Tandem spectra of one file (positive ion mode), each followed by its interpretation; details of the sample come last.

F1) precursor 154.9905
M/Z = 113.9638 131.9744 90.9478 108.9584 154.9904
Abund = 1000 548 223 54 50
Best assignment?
Reads as inorganic or metal-containing ion. (p = 0.80). Eluted at 304 s.

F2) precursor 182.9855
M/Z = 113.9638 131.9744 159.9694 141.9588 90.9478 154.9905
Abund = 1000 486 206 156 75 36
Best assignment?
Reads as inorganic or metal-containing ion. (p = 0.80). Eluted at 308 s.

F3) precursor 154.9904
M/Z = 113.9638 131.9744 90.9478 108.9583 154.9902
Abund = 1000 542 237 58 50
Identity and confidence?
Reads as inorganic or metal-containing ion. (p = 0.80). Eluted at 315 s.

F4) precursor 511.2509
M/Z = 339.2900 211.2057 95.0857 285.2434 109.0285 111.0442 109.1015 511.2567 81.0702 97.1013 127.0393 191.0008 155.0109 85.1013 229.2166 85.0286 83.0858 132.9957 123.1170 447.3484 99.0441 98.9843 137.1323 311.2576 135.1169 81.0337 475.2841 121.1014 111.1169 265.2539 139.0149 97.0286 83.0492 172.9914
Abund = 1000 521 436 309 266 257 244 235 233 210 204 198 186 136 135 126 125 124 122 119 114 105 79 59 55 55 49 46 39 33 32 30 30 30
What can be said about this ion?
Small ions: 137.1323 C10H17+, 135.1169 C10H15+, 127.0393 C6H7O3+, 123.1170 C9H15+, 111.0442 C6H7O2+, 109.1015 C8H13+, 109.0285 C6H5O2+, 99.0441 C5H7O2+, 97.1013 C7H13+, 95.0857 C7H11+, 85.1013 C6H13+, 85.0286 C4H5O2+, 83.0858 C6H11+, 81.0702 C6H9+, 81.0337 C5H5O+. Ranked ion formulas (unconfirmed): C24H40NaO10+ (88% of fragment height); C23H44O8PS+ (96% of fragment height). Eluted at 318 s.

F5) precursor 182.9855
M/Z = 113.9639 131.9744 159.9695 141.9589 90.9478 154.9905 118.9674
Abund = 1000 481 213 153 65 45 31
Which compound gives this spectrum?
Reads as inorganic or metal-containing ion. (p = 0.80). Eluted at 318 s.

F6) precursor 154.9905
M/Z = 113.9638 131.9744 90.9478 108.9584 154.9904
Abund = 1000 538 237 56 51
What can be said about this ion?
Reads as inorganic or metal-containing ion. (p = 0.80). Eluted at 320 s.

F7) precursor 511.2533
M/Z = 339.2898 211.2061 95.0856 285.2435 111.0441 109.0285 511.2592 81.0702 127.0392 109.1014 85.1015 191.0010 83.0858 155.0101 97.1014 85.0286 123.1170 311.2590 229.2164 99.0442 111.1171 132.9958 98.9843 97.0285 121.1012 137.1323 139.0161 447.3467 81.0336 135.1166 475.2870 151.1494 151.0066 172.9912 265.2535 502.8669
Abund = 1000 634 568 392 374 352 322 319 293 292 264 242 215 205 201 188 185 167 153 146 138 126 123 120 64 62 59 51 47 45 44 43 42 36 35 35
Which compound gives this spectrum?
Ranked ion formulas (unconfirmed): C26H39O10+ (91% of fragment height). If C26H39O10+: fragments: 311.2590 C19H35O3+, 285.2435 C17H33O3+, 229.2164 C14H29O2+, 211.2061 C14H27O+, 137.1323 C10H17+, 135.1166 C10H15+, 127.0392 C6H7O3+, 123.1170 C9H15+, 121.1012 C9H13+, 111.1171 C8H15+, 111.0441 C6H7O2+, 109.1014 C8H13+, 109.0285 C6H5O2+, 99.0442 C5H7O2+, 97.1014 C7H13+, 97.0285 C5H5O2+, 95.0856 C7H11+, 85.1015 C6H13+, 85.0286 C4H5O2+, 83.0858 C6H11+, 81.0702 C6H9+, 81.0336 C5H5O+. Eluted at 320 s.

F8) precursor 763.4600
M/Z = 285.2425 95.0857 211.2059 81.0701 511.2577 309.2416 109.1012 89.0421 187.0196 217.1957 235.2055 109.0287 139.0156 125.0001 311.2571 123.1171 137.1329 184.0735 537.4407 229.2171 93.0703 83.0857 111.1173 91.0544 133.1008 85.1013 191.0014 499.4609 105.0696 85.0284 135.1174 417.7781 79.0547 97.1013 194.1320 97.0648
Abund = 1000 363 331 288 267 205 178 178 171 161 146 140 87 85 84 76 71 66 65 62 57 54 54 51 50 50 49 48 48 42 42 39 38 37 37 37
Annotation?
Small ions: 137.1329 C10H17+, 133.1008 C10H13+, 123.1171 C9H15+, 111.1173 C8H15+, 109.1012 C8H13+, 109.0287 C6H5O2+, 95.0857 C7H11+, 93.0703 C7H9+, 91.0544 C7H7+, 83.0857 C6H11+, 81.0701 C6H9+. Eluted at 321 s.

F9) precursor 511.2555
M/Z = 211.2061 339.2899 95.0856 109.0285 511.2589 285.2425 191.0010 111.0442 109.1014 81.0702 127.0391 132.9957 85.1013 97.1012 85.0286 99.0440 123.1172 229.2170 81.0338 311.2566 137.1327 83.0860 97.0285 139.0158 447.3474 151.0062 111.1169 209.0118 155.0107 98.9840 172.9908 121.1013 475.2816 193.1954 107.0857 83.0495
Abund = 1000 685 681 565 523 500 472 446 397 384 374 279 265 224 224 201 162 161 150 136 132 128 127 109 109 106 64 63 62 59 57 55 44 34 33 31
ann = [C14H27O+] [C21H39O3+] [C7H11+] [C6H5O2+] [C23H43O10S+ precursor] [C17H33O3+] [C6H7O5S+] [C6H7O2+] [C8H13+] [C6H9+] [C6H7O3+] [C4H5O3S+] [C6H13+] [C7H13+] [C4H5O2+] [C5H7O2+] [C9H15+] [C14H29O2+] [C5H5O+] - [C10H17+] [C6H11+] [C5H5O2+] - - [C4H7O4S+] [C8H15+] [C6H9O6S+] - - [C6H5O4S+] [C9H13+] - - - -
Annotation?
Probably SQMG 14:0, C23H44O11S, as [M+H-H2O]+. (p = 0.74). Eluted at 324 s.

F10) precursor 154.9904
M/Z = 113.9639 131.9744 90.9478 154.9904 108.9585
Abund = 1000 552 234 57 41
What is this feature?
Reads as inorganic or metal-containing ion. (p = 0.80). Eluted at 325 s.

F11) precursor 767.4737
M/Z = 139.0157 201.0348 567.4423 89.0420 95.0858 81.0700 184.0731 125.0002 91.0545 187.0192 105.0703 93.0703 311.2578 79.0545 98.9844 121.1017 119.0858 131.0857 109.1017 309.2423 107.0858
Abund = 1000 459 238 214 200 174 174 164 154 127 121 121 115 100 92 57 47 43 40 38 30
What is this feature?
Small ions: 121.1017 C9H13+, 105.0703 C8H9+, 95.0858 C7H11+, 93.0703 C7H9+, 91.0545 C7H7+, 81.0700 C6H9+, 79.0545 C6H7+. Often a marker: 91.0545 (benzyl or tropylium); isomers are possible. Eluted at 327 s.

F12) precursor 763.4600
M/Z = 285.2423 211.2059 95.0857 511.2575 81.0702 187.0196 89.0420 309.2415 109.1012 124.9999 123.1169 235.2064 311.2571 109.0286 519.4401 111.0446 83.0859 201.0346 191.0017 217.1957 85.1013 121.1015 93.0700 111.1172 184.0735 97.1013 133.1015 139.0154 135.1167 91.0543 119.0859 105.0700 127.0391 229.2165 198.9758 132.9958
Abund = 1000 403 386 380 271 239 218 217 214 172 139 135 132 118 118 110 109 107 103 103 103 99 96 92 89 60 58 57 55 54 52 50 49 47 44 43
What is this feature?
Small ions: 135.1167 C10H15+, 133.1015 C10H13+, 123.1169 C9H15+, 121.1015 C9H13+, 119.0859 C9H11+, 111.1172 C8H15+, 111.0446 C6H7O2+, 109.1012 C8H13+, 109.0286 C6H5O2+, 105.0700 C8H9+, 97.1013 C7H13+, 95.0857 C7H11+, 93.0700 C7H9+, 91.0543 C7H7+, 85.1013 C6H13+, 83.0859 C6H11+, 81.0702 C6H9+. Eluted at 328 s.

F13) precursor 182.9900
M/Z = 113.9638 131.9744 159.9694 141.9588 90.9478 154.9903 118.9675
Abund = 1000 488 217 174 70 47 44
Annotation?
Reads as inorganic or metal-containing ion. (p = 0.80). Eluted at 329 s.

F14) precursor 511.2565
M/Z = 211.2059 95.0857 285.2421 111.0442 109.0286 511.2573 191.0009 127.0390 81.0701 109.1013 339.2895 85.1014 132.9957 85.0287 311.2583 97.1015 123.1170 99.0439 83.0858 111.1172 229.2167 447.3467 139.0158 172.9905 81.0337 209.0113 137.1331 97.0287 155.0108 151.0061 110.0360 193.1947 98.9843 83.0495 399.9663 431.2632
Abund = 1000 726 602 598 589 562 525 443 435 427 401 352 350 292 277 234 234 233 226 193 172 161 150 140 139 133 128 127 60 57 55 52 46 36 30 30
ann = [C14H27O+] [C7H11+] [C17H33O3+] [C6H7O2+] [C6H5O2+] [C23H43O10S+ precursor] [C6H7O5S+] [C6H7O3+] [C6H9+] [C8H13+] [C21H39O3+] [C6H13+] [C4H5O3S+] [C4H5O2+] [C19H35O3+] [C7H13+] [C9H15+] [C5H7O2+] [C6H11+] [C8H15+] [C14H29O2+] - - [C6H5O4S+] [C5H5O+] [C6H9O6S+] [C10H17+] [C5H5O2+] - [C4H7O4S+] - [C14H25+] - - - -
Annotation?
Probably SQMG 14:0, C23H44O11S, as [M+H-H2O]+. (p = 0.75). Eluted at 330 s.

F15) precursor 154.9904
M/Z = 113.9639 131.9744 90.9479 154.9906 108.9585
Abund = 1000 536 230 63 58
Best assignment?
Reads as inorganic or metal-containing ion. (p = 0.80). Eluted at 330 s.

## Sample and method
Instrument: Q-Exactive
Run type: blank
Study: Pseudonitzschia Metabolomes
Tags: Pseudonitzschia, DOM, Non-targted metabolomics
MassIVE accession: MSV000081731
